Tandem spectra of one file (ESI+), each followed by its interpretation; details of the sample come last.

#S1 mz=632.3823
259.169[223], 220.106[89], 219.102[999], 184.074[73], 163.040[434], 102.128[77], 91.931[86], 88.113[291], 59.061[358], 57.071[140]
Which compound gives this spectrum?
Fragments with one fitting formula: 102.128 C6H16N+, 88.113 C5H14N+, 59.061 C2H7N2+, 57.071 C4H9+. No confident formula. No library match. tR 2.6 min.

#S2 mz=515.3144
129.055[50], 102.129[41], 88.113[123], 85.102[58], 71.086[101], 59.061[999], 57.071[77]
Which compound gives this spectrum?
Tentative composition C29H48KO5+. Another ion of the same compound would help confirm this. Much of the strong signal is not assigned to this ion. tR 2.7 min.

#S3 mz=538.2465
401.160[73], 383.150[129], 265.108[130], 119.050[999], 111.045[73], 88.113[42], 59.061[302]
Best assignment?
Tentative composition C30H36NO8+. (p = 0.66). tR 2.7 min.
Annotated peaks: 401.160 C22H25O7+; 383.150 C22H23O6+; 265.108 C14H17O5+; 119.050 C8H7O+; 111.045 C6H7O2+

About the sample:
Species: Homo sapiens
MS platform: Q-Exactive
Study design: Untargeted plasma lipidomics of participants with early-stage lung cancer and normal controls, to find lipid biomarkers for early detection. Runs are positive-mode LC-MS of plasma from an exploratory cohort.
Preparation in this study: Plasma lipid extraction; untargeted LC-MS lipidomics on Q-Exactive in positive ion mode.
Material: plasma
Clinical group: normal control
Method: positive mode LC-MS, Q-Exactive
Dataset: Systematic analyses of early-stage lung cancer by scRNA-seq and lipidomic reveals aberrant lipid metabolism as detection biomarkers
